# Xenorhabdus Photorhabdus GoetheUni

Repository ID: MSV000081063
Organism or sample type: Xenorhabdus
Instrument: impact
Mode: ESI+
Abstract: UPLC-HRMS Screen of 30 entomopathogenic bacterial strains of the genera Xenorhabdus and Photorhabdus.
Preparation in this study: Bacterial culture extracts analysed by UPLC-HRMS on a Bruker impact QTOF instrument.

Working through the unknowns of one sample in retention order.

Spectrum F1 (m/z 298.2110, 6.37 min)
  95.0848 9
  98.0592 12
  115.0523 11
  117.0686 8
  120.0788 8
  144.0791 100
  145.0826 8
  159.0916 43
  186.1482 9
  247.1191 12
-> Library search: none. No formula scored well. Low-mass fragments fit 120.0788 C8H10N+, 117.0686 C9H9+, 95.0848 C7H11+.

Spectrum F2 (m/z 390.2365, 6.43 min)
  116.0688 31 (C5H10NO2+)
  120.0787 100 (C8H10N+)
  130.0645 26 (C9H8N+)
  144.0799 29 (C10H10N+)
  149.0228 44 (C8H5O3+)
  172.1167 38
  188.1441 79
  229.1560 33 (C16H21O+)
  245.1329 20
  277.1546 43
-> Tentative composition C21H32N3O4+. A better scan would help confirm this.

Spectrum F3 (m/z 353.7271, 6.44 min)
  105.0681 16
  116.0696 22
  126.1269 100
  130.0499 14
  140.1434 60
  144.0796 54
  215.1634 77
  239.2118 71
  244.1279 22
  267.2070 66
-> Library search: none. No formula scored well. Low-mass fragments fit 144.0796 C10H10N+, 126.1269 C8H16N+, 116.0696 C5H10NO2+, 105.0681 C8H9+.

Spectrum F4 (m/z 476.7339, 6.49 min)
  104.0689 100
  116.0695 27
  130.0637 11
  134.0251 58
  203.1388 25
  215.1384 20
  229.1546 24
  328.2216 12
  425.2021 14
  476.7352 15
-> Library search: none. No formula scored well. Low-mass fragments fit 130.0637 C9H8N+, 116.0695 C5H10NO2+, 104.0689 C4H10NO2+.

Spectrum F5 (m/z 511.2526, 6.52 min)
  116.0684 58
  227.1181 51
  229.1547 84 (C14H19N3+•)
  250.0616 35
  255.1129 95 (C20H15+)
  268.0727 38 (C19H10NO+)
  283.1097 29
  293.9847 38
  335.1487 100
  355.9709 40
-> Likely formula C27H34N4O6 ([M+H]+, ion C27H35N4O6+). A better scan would help confirm this.

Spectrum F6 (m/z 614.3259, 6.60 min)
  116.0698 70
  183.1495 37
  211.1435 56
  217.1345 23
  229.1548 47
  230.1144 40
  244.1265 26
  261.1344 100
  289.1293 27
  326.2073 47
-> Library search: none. No formula scored well. Low-mass fragments fit 116.0698 C5H10NO2+.

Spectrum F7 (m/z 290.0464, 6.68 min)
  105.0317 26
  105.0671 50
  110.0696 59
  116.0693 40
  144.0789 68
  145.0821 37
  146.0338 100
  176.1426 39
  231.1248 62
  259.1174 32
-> Ion formula C14H12NO4S+; adduct and structure open. A better scan would help confirm this. Much of the strong signal is not assigned to this ion.

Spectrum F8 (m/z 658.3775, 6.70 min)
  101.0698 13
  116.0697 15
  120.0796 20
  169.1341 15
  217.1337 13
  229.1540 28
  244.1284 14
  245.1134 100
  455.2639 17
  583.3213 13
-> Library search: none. No formula scored well. Low-mass fragments fit 120.0796 C8H10N+, 116.0697 C5H10NO2+, 101.0698 C4H9N2O+.

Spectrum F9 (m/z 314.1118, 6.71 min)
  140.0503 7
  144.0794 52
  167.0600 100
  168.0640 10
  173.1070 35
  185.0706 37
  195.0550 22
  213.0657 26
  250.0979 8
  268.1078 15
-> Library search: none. Tentative formulas, best first: C14H21NO5P+ (score 0.53, explains 84%). If right, neutral C14H20NO5P, [M+H]+. Under C14H21NO5P+: peaks explained: 268.1078 C13H19NO3P+, 213.0657 C10H14O3P+, 144.0794 C10H10N+. Mass differences fit C5H7NO3 to 185.0706.

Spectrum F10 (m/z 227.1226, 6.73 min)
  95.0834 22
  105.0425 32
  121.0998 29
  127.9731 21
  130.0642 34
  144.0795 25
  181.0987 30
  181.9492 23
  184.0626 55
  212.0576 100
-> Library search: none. No formula scored well.

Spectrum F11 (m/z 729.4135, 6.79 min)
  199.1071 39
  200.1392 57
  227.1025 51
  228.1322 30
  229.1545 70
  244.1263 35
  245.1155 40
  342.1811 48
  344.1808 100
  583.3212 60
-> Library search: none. No formula scored well.

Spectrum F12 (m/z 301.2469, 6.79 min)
  105.0680 8 (C8H9+)
  129.1013 22 (C6H13N2O+)
  130.0635 9 (C9H8N+)
  130.0845 100 (C6H12NO2+)
  137.1320 9 (C10H17+)
  144.0798 16 (C10H10N+)
  147.1117 31 (C6H15N2O2+)
  155.1456 10
  186.1477 9 (C10H20NO2+)
  301.2506 13
-> Tentative composition C16H33N2O3+. A better scan would help confirm this.
Candidates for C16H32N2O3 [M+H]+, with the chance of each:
  C10:0 N-Acyl Lysine, CCCCCCCCCC(=O)NCCCCC(N)C(=O)O: 0.06
  Lys-C10:0, CCCCCCCCCC(=O)NC(CCCCN)C(=O)O: 0.06
  something else: 0.88

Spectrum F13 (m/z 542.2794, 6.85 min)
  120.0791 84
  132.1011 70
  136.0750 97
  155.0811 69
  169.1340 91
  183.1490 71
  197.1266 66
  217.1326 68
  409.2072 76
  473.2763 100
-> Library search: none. No formula scored well. Low-mass fragments fit 136.0750 C8H10NO+, 132.1011 C6H14NO2+, 120.0791 C8H10N+.

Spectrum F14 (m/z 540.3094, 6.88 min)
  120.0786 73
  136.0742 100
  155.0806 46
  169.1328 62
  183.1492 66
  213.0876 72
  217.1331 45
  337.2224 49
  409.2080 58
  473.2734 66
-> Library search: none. No formula scored well. Low-mass fragments fit 169.1328 C9H17N2O+.

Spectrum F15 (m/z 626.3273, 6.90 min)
  116.0690 34 (C5H10NO2+)
  183.1491 61
  211.1440 59
  229.1547 20 (C14H19N3+•)
  273.1340 100 (C16H19NO3+•)
  274.1363 20
  301.1297 61 (C20H17N2O+)
  326.2065 57
  327.2104 16
  398.1812 39 (C22H26N2O5+•)
-> Likely formula C31H43N7O7 ([M+H]+, ion C31H44N7O7+).
